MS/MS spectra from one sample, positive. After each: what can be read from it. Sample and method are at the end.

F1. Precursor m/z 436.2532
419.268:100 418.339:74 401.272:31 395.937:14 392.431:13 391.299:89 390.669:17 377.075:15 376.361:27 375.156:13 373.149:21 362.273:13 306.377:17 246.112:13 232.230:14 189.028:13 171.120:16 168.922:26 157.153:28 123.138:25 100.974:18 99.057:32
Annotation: Formula: undetermined. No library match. Eluted at 35 s.

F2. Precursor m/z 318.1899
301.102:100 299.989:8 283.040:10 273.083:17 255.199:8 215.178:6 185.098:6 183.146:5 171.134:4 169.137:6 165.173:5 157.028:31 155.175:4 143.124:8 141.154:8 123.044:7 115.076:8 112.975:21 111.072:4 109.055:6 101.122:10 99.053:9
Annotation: Tentative composition C15H28NO6+. This scan alone may not settle the call. Some main peaks are unassigned, so the spectrum may be mixed. Eluted at 77 s.

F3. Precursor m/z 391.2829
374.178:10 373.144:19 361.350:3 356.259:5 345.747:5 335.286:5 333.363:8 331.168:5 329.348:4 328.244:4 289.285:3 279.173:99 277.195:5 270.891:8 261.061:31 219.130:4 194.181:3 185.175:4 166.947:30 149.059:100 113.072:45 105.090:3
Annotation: Tentative composition C24H39O4+. Some main peaks are unassigned, so the spectrum may be mixed. Eluted at 20 s.

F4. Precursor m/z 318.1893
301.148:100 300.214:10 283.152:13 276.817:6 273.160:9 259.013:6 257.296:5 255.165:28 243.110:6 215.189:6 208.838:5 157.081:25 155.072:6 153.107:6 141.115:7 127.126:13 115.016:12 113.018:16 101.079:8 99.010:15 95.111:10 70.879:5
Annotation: Tentative composition C15H28NO6+. The call may need more than this one scan. Some main peaks are unassigned, so the spectrum may be mixed. Eluted at 18 s.

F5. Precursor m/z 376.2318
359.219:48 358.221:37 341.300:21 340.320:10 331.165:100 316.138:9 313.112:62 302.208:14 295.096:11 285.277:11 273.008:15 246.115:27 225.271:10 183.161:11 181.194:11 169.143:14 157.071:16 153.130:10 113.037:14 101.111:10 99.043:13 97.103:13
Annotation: Precursor loses H2O to 358.221. Formula: undetermined. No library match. Eluted at 23 s.

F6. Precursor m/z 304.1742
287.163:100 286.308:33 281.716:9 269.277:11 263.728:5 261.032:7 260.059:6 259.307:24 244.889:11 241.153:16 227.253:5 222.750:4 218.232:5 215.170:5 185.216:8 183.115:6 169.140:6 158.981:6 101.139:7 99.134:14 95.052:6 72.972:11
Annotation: Tentative composition C14H26NO6+. This scan alone may not settle the call. Some main peaks are unassigned, so the spectrum may be mixed. Eluted at 32 s.

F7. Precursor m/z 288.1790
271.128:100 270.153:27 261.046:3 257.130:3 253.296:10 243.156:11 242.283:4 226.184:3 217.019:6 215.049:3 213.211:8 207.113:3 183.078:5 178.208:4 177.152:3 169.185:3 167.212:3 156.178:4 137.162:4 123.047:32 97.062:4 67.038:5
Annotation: Tentative composition C14H26NO5+. This scan alone may not settle the call. Some main peaks are unassigned, so the spectrum may be mixed. Eluted at 59 s.

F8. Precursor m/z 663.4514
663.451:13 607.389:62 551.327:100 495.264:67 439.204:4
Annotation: Likely Tris(2,4-di-tert-butylphenyl)phosphate, CC(C)(C)c1ccc(OP(=O)(Oc2ccc(C(C)(C)C)cc2C(C)(C)C)Oc2ccc(C(C)(C)C)cc2C(C)(C)C)c(C(C)(C)C)c1 or a close isomer (C42H63O4P, [M+H]+). Class: Organic phosphoric acids and derivatives. Eluted at 37 s.
Ranked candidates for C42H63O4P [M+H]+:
Tris(2,4-di-tert-butylphenyl)phosphate, CC(C)(C)c1ccc(OP(=O)(Oc2ccc(C(C)(C)C)cc2C(C)(C)C)Oc2ccc(C(C)(C)C)cc2C(C)(C)C)c(C(C)(C)C)c1, p=40%
tris(3,5-ditert-butylphenyl) phosphate, CC(C)(C)c1cc(OP(=O)(Oc2cc(C(C)(C)C)cc(C(C)(C)C)c2)Oc2cc(C(C)(C)C)cc(C(C)(C)C)c2)cc(C(C)(C)C)c1, p=4%
other, p=56%
Peak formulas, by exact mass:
439.204: C26H32O4P+
495.264: C30H40O4P+ (C12H24 lost)
551.327: C34H48O4P+ (C8H16 lost)
607.389: C38H56O4P+ (C4H8 lost)
663.451: C42H64O4P+ precursor

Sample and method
Organism: Homo sapiens
Instrument: LTQ Orbitrap Velos
Study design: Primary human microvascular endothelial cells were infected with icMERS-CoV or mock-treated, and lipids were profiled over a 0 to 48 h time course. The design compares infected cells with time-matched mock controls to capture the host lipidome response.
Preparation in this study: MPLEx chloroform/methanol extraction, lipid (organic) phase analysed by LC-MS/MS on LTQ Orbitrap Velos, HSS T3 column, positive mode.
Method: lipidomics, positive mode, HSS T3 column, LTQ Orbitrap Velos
Treatment: icMERS-CoV infection
Time: 24 h
Extract: MPLEx chloroform phase (lipids)
Material: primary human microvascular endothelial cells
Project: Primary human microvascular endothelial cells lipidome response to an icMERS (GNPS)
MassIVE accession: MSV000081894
